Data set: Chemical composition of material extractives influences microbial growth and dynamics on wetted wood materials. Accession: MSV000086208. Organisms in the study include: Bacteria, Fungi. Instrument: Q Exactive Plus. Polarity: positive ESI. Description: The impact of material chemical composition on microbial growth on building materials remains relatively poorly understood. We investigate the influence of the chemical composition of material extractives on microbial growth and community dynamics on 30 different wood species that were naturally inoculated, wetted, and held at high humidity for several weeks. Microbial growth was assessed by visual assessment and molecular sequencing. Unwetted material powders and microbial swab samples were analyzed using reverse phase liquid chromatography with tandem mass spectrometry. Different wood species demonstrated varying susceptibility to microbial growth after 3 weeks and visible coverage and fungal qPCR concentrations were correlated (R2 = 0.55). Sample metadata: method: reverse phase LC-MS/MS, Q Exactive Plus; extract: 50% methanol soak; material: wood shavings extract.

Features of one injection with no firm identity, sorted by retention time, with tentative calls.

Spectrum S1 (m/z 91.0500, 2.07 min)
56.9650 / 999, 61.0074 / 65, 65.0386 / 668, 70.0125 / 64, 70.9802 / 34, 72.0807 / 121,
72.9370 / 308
Not annotated.

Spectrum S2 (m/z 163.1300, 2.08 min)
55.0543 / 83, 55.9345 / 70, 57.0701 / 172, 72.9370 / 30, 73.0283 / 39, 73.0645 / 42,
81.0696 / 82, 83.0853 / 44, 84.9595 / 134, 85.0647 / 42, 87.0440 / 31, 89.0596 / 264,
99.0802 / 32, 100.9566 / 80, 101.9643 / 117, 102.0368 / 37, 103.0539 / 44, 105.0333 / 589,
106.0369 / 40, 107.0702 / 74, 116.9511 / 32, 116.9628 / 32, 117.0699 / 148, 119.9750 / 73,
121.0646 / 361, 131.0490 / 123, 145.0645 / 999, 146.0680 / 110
Low-mass fragments fit 89.0596 C4H9O2+. Commonly read as 89.0596 (polyethylene glycol unit), though other structures fit.

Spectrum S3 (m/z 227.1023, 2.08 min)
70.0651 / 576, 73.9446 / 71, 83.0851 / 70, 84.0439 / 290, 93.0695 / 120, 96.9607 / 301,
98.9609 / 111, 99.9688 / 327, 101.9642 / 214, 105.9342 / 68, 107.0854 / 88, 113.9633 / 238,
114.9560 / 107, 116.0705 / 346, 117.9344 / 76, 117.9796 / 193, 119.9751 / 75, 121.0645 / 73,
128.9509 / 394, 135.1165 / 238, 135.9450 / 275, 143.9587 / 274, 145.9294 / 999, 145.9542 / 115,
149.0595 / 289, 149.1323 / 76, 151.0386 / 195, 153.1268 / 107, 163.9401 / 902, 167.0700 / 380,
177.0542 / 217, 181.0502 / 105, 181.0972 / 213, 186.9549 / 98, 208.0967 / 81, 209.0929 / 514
Best ion formula, uncertain: C10H15N2O4+. This ion alone may not settle the call. Some main peaks are unassigned, so the spectrum may be mixed.
